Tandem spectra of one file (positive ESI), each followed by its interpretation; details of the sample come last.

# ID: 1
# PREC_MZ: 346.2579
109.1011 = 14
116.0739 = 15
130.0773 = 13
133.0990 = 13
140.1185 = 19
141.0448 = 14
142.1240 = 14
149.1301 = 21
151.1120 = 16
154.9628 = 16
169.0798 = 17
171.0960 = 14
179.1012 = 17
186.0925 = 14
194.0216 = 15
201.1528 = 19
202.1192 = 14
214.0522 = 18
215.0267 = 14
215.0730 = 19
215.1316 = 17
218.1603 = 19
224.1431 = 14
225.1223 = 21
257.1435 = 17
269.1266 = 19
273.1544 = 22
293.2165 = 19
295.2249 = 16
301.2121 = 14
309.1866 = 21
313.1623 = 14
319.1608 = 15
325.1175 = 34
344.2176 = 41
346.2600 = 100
Best ion formula, uncertain: C18H36NO5+. This scan alone may not settle the call. Much of the strong signal is not assigned to this ion. Retention 243 s.

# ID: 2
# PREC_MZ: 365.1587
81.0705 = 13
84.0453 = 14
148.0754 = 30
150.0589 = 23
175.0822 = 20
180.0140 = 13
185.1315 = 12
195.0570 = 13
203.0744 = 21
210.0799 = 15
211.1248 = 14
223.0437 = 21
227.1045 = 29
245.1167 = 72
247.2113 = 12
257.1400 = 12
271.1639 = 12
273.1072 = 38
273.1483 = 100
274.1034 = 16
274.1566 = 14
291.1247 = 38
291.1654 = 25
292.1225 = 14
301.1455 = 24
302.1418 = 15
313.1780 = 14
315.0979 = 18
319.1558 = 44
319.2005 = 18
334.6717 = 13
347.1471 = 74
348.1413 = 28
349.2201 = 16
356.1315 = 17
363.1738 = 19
The ion is C19H25O7+. Retention 243 s.

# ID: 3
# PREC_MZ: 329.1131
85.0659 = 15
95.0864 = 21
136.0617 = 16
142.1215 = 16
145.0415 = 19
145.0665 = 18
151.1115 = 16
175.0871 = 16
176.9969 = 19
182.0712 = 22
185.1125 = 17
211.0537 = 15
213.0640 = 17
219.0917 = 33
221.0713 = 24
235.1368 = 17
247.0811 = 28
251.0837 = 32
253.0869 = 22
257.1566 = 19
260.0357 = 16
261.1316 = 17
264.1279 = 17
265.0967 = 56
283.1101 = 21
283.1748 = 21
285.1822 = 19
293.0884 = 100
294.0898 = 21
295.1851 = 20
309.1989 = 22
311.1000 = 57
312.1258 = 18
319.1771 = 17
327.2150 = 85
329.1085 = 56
Mass differences fit CH2O2 + H2O to 265.0967. Small ions: 95.0864 C7H11+. Retention 244 s.

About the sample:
Organism or sample type: Mus musculus
Mass spectrometer: maXis
Material: feces
Method: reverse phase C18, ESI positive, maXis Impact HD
Time: 6 months
Strain: C57Bl/6
Antibiotics: none
Treatment: normal chow diet
Genotype: wild type
Extract: ethanol-water (9:1)
Title: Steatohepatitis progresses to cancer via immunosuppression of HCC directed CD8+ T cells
